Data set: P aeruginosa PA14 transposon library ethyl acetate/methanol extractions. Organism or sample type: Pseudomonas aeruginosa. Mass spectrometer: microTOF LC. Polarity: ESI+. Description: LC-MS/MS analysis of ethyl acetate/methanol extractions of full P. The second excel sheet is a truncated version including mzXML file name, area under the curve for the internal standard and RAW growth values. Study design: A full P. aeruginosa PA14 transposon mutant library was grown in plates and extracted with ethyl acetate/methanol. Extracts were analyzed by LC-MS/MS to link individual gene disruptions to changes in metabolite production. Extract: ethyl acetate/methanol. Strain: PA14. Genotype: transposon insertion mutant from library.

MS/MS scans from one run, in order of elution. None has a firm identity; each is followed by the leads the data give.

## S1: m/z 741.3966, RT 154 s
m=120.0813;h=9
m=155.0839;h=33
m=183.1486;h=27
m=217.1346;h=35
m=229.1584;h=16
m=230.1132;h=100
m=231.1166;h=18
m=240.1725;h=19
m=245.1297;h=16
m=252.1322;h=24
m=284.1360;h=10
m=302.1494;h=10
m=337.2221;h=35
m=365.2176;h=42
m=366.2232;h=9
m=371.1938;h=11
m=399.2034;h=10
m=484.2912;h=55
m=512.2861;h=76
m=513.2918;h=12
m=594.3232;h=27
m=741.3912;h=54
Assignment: Tentatively CCC(C)C(NC(=O)C1CCCN1C(=O)CNC(=O)C1CCCN1C(=O)C(N)Cc1ccccc1)C(=O)N1CCCC1C(=O)NC(CC(N)=O)C(=O)O or a related isomer (C36H52N8O9, [M+H]+).
Chance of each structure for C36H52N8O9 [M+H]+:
CCC(C)C(NC(=O)C1CCCN1C(=O)CNC(=O)C1CCCN1C(=O)C(N)Cc1ccccc1)C(=O)N1CCCC1C(=O)NC(CC(N)=O)C(=O)O, p=0.53
CC(C)CC(NC(=O)C1CCCN1C(=O)CNC(=O)C1CCCN1C(=O)C(N)Cc1ccccc1)C(=O)N1CCCC1C(=O)NC(CC(N)=O)C(=O)O (in silico), p=0.03
none of these, p=0.44

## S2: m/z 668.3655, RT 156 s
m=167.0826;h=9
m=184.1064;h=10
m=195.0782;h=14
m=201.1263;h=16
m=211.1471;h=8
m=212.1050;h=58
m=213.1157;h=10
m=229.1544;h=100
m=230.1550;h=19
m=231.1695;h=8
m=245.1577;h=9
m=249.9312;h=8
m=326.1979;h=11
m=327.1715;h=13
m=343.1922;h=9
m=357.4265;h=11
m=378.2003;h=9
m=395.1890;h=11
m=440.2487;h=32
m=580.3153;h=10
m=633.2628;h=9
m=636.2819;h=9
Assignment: Ion C30H50N7O10+, likely [M+H]+ of C30H49N7O10; structure open. A better scan would help confirm this.

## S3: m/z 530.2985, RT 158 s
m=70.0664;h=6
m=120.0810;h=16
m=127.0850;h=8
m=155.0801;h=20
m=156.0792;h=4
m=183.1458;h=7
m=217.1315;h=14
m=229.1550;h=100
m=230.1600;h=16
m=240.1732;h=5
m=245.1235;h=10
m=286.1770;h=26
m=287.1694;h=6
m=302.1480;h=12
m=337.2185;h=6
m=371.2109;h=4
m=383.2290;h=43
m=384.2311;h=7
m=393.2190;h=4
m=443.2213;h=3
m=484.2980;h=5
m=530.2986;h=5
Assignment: Tentatively CCC(C)C(NC(=O)C1CCCN1C(=O)CNC(=O)C1CCCN1C(=O)C(N)Cc1ccccc1)C(=O)O or a related isomer (C27H39N5O6, [M+H]+). Class: Polypeptides.
Chance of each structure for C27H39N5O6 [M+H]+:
CCC(C)C(NC(=O)C1CCCN1C(=O)CNC(=O)C1CCCN1C(=O)C(N)Cc1ccccc1)C(=O)O, p=0.36
CC(C)CC(NC(=O)C1CCCN1C(=O)CNC(=O)C1CCCN1C(=O)C(N)Cc1ccccc1)C(=O)O (in silico), p=0.08
CCC(C)C(NC(=O)C1CCCN1C(=O)C(Cc1ccccc1)NC(=O)C1CCCN1C(=O)CN)C(=O)O, p=0.04
none of these, p=0.52

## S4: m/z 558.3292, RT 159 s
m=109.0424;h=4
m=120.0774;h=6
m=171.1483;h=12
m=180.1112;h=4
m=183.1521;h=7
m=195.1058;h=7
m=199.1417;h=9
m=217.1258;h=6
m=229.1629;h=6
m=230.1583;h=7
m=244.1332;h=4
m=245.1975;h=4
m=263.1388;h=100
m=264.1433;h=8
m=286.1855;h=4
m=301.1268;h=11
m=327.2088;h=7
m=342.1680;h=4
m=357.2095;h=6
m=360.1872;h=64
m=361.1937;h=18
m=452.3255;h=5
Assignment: [M+H]+ of C29H43N5O6; probably CC(C)C(N)C(=O)NC(C(=O)N1CCCC1C(=O)N1CCCC1C(=O)NC(Cc1ccccc1)C(=O)O)C(C)C or a near isomer. Class: Polypeptides. A better scan would help confirm this.
Chance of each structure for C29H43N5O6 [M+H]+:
CC(C)C(N)C(=O)NC(C(=O)N1CCCC1C(=O)N1CCCC1C(=O)NC(Cc1ccccc1)C(=O)O)C(C)C, p=0.74
none of these, p=0.26

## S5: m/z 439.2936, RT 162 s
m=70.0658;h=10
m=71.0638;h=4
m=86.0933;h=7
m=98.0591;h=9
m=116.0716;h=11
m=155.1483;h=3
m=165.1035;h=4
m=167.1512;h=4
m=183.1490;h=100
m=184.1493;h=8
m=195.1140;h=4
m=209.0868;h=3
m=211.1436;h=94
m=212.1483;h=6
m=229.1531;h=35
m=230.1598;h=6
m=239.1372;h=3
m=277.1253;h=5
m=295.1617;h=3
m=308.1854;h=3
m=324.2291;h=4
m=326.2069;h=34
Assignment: Ion C22H39N4O5+, likely [M+H]+ of C22H38N4O5; structure open. A better scan would help confirm this.

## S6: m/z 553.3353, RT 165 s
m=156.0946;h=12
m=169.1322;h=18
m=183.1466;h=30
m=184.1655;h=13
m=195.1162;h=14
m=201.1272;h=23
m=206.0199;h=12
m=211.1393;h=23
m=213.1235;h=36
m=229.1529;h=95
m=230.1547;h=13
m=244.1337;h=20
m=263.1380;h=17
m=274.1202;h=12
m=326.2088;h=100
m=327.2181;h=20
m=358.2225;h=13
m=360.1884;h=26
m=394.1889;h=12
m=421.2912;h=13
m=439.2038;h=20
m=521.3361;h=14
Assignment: Tentatively CCC(C)C(NC(=O)C(N)CC(N)=O)C(=O)N1CCCC1C(=O)N1CCCC1C(=O)NC(CC(C)C)C(=O)O or a related isomer (C26H44N6O7, [M+H]+). Class: Polypeptides. A better scan would help confirm this.
Chance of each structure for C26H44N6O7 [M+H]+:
CCC(C)C(NC(=O)C(N)CC(N)=O)C(=O)N1CCCC1C(=O)N1CCCC1C(=O)NC(CC(C)C)C(=O)O, p=0.28
CCC(C)C(NC(=O)C1CCCN1C(=O)C1CCCN1C(=O)C(NC(=O)C(N)CC(N)=O)C(C)CC)C(=O)O (in silico), p=0.08
none of these, p=0.64

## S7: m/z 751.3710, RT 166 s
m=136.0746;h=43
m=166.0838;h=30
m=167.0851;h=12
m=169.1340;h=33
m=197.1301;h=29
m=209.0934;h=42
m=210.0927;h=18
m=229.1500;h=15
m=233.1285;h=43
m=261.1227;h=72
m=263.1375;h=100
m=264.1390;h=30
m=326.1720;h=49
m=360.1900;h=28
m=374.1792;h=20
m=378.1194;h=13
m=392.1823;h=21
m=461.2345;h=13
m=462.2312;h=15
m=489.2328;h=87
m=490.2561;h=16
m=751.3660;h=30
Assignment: [M+H]+ of C38H50N6O10; probably CC(C)C(NC(=O)C1CCCN1C(=O)C(N)Cc1ccc(O)cc1)C(=O)NC(CCC(=O)O)C(=O)N1CCCC1C(=O)NC(Cc1ccccc1)C(=O)O or a near isomer. Class: Carboxylic acids and derivatives.
Chance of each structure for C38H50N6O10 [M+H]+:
CC(C)C(NC(=O)C1CCCN1C(=O)C(N)Cc1ccc(O)cc1)C(=O)NC(CCC(=O)O)C(=O)N1CCCC1C(=O)NC(Cc1ccccc1)C(=O)O, p=0.76
none of these, p=0.24

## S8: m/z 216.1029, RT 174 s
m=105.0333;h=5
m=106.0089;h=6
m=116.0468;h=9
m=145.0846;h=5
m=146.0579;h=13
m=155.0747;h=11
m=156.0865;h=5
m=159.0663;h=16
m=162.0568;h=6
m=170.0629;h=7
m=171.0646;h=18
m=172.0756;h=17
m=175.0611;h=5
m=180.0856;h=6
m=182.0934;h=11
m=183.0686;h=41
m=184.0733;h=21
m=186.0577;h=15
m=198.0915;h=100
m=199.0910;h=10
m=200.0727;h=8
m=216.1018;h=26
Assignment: Tentative composition C13H14NO2+.

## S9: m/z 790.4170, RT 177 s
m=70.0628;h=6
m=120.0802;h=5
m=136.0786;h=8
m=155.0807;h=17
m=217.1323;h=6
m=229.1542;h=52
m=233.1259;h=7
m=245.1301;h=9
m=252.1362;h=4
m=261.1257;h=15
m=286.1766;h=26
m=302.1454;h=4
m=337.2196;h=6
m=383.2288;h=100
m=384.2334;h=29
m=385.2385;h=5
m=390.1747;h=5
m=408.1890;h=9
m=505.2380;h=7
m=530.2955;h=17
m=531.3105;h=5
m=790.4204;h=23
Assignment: Tentative composition C41H56N7O9+. A better scan would help confirm this.
Chance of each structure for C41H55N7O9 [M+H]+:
CCC(C)C(NC(=O)C1CCCN1C(=O)CNC(=O)C1CCCN1C(=O)C(Cc1ccccc1)NC(=O)C1CCCN1C(=O)C(N)Cc1ccc(O)cc1)C(=O)O, p=0.33
none of these, p=0.67

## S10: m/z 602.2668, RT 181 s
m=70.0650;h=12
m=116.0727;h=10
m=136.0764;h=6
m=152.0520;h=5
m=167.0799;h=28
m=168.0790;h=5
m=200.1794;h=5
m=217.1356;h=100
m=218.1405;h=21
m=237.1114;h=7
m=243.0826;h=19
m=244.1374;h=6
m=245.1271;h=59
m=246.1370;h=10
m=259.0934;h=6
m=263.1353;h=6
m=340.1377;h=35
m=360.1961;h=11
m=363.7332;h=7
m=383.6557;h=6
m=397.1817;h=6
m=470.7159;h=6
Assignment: Ion C29H40N5O7S+, likely [M+H]+ of C29H39N5O7S; structure open. A better scan would help confirm this.
Chance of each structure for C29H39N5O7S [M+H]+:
CSCCC(NC(=O)C1CCC(=O)N1)C(=O)N1CCCC1C(=O)NC(Cc1ccccc1)C(=O)N1CCCC1C(=O)O (in silico), p=0.18
none of these, p=0.82

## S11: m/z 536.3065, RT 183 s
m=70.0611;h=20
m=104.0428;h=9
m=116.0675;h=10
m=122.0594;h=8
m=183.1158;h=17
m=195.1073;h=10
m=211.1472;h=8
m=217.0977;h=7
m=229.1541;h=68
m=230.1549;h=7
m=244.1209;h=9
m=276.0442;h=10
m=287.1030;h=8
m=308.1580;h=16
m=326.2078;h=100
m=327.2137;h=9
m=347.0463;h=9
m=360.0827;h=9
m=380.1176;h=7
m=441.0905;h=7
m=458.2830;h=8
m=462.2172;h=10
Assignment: Tentative composition C26H42N5O7+.

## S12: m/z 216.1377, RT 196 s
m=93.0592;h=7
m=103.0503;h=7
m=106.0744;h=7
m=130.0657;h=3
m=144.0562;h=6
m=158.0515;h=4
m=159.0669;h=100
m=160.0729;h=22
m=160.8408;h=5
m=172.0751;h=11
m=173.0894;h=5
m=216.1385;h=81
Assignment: [M+H]+ of C14H17NO; best candidate, uncertain: Pseudane V, CCCCCc1cc(=O)c2ccccc2[nH]1. Class: Quinolines and derivatives.
Chance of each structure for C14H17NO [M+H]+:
Pseudane V, CCCCCc1cc(=O)c2ccccc2[nH]1, p=0.53
2-isopentylquinoline-4-one, CC(C)CCc1cc(=O)c2ccccc2[nH]1, p=0.10
none of these, p=0.37

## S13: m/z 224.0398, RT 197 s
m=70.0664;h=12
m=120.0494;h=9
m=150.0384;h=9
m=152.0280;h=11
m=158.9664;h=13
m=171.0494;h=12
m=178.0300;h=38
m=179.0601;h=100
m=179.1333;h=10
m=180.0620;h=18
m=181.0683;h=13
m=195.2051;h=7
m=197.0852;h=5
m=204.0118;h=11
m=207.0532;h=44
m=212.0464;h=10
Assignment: Tentative composition C10H10NO3S+. A better scan would help confirm this. Much of the strong signal is not assigned to this ion.

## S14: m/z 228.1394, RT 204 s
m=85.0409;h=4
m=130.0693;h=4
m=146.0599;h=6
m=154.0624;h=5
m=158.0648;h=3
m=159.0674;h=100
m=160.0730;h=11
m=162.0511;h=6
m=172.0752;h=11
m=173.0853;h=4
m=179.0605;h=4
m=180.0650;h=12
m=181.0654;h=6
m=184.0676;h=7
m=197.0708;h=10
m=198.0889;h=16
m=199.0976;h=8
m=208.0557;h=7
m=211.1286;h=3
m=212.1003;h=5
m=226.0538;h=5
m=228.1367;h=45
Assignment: Ion C15H18NO+, likely [M+H]+ of C15H17NO; structure open.

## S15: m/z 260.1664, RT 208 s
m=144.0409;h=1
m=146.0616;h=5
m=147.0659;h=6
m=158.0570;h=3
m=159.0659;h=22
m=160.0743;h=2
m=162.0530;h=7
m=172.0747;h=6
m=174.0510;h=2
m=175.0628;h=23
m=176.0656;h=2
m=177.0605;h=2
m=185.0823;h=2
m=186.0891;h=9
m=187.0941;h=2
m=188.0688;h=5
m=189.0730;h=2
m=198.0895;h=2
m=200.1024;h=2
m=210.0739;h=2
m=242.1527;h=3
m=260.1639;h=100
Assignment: Reads as calcium adduct ion (CaC15H26N+).

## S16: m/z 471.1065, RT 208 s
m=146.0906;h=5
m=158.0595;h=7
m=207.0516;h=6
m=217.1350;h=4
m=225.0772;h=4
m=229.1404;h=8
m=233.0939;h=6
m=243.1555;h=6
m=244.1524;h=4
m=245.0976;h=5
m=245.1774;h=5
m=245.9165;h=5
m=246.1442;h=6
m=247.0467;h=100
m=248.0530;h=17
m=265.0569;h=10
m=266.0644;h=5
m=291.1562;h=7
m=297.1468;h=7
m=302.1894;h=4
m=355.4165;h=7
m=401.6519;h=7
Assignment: Tentative composition C26H16N4NaO4+. A better scan would help confirm this.

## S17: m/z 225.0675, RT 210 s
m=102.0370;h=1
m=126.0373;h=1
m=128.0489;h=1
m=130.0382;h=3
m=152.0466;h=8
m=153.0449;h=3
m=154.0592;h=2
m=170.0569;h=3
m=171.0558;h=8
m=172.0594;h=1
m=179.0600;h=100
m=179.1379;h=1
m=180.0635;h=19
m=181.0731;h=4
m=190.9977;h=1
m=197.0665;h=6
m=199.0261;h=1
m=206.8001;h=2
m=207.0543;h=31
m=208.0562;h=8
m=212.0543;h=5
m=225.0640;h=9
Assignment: Likely phenazine-1-carboxylic acid, O=C(O)c1cccc2nc3ccccc3nc12 (C13H8N2O2, [M+H]+). Class: Diazanaphthalenes. A better scan would help confirm this.
Chance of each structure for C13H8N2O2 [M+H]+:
phenazine-1-carboxylic acid, O=C(O)c1cccc2nc3ccccc3nc12, p=0.89
none of these, p=0.11

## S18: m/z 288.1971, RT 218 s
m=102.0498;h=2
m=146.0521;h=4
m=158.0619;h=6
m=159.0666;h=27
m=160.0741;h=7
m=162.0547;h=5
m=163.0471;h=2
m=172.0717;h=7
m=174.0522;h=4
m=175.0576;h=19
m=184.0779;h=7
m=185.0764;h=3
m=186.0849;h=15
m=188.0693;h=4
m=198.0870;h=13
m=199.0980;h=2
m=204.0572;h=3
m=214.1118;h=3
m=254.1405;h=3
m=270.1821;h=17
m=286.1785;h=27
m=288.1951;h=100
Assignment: Tentative composition C18H26NO2+.

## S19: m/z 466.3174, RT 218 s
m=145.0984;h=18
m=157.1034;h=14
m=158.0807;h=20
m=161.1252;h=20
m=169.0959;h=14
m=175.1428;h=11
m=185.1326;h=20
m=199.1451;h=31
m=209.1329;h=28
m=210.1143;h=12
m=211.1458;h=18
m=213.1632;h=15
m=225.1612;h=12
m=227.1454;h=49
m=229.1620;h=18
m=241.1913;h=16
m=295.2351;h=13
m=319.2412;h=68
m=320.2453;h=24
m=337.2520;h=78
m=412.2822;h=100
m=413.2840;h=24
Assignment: Likely glycocholic acid, CC(CCC(=O)NCC(=O)O)C1CCC2C3C(O)CC4CC(O)CCC4(C)C3CC(O)C12C (C26H43NO6, [M+H]+). Class: Steroids and steroid derivatives.
Chance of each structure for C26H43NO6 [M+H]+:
glycocholic acid, CC(CCC(=O)NCC(=O)O)C1CCC2C3C(O)CC4CC(O)CCC4(C)C3CC(O)C12C, p=0.84
none of these, p=0.16

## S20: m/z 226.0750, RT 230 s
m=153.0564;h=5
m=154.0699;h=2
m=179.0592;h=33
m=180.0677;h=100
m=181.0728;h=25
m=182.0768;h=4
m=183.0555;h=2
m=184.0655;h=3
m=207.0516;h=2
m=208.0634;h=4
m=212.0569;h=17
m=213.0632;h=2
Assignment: Reads as calcium adduct ion (CaC6H18O6+). A better scan would help confirm this.

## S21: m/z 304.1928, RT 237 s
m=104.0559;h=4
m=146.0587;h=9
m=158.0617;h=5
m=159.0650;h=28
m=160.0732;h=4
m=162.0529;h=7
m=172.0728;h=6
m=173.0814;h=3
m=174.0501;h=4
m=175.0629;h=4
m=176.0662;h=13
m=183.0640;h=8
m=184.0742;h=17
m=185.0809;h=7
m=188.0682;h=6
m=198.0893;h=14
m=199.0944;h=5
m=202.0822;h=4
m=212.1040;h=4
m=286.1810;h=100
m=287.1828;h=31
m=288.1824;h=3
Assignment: Tentative composition C18H26NO3+.

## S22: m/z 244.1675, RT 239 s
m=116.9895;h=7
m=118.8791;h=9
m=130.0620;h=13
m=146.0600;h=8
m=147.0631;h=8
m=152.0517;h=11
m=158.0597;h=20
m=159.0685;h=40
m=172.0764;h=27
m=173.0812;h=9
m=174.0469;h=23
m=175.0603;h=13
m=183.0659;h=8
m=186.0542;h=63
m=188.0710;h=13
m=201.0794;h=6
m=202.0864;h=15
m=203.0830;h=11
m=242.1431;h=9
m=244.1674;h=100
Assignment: Tentative composition C16H22NO+.
